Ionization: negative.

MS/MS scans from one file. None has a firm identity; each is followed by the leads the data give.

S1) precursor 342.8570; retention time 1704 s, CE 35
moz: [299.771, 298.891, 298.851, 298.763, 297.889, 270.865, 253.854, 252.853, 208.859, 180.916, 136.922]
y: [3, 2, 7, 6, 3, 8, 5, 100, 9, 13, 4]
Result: Likely inorganic or metal-containing ion.

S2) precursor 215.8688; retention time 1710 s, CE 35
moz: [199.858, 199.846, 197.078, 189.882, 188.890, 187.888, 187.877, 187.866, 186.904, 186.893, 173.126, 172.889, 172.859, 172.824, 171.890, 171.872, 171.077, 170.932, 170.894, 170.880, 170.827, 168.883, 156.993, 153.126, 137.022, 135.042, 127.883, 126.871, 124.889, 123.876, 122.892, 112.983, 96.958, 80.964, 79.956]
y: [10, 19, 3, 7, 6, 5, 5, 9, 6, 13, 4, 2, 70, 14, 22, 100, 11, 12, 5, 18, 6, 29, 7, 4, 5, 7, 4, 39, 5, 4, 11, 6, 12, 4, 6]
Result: Likely inorganic or metal-containing ion.

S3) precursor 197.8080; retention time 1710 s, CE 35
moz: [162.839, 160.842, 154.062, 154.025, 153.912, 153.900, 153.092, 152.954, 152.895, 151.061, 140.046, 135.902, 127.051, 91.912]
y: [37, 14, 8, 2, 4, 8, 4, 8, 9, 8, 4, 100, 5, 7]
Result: Likely inorganic or metal-containing ion.

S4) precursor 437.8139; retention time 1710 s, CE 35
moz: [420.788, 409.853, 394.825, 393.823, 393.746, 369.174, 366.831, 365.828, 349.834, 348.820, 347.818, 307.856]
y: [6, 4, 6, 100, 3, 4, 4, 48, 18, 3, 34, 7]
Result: Likely inorganic or metal-containing ion.

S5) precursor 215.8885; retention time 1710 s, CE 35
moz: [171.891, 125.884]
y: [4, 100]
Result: Likely inorganic or metal-containing ion.

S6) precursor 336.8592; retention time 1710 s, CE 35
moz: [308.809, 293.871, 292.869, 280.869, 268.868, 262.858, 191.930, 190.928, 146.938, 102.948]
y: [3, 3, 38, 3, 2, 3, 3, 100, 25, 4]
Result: Likely inorganic or metal-containing ion.

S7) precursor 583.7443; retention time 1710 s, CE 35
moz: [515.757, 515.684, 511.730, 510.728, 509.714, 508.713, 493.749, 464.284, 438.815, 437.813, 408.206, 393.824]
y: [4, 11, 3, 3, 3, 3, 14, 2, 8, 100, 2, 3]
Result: Likely inorganic or metal-containing ion.

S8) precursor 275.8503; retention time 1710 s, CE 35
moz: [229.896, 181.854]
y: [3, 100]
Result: Likely inorganic or metal-containing ion.

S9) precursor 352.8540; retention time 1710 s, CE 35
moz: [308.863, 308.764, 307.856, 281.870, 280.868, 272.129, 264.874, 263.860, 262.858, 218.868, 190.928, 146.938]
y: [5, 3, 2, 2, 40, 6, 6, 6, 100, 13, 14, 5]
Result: Likely inorganic or metal-containing ion.

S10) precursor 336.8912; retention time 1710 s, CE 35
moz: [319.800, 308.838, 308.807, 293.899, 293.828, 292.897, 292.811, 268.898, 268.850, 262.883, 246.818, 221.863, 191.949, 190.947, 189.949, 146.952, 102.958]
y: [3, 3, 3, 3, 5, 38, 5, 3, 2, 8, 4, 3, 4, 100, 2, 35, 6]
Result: Likely inorganic or metal-containing ion.

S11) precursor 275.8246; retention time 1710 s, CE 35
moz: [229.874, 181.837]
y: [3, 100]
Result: Likely inorganic or metal-containing ion.

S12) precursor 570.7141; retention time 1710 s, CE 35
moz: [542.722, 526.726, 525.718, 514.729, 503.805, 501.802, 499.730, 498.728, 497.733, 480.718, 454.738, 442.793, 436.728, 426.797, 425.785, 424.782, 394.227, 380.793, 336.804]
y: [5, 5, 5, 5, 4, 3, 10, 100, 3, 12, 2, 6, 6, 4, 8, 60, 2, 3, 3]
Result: Likely inorganic or metal-containing ion.

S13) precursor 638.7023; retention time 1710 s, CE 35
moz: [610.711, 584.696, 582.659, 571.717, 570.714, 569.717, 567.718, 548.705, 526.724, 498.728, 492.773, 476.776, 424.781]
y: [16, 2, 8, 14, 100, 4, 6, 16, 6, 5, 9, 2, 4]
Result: Likely inorganic or metal-containing ion.

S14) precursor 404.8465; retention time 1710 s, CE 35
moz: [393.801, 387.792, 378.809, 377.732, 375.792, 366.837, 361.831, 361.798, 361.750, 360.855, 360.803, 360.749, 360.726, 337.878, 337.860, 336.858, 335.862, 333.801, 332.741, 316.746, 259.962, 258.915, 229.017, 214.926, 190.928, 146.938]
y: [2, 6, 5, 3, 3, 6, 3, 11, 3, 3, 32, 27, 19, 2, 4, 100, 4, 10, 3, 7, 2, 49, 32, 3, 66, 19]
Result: Likely inorganic or metal-containing ion.

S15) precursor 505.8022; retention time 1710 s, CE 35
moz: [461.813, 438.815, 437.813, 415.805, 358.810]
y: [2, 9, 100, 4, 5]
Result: Likely inorganic or metal-containing ion.

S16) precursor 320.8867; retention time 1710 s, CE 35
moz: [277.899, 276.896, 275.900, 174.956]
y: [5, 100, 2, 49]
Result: Likely inorganic or metal-containing ion.
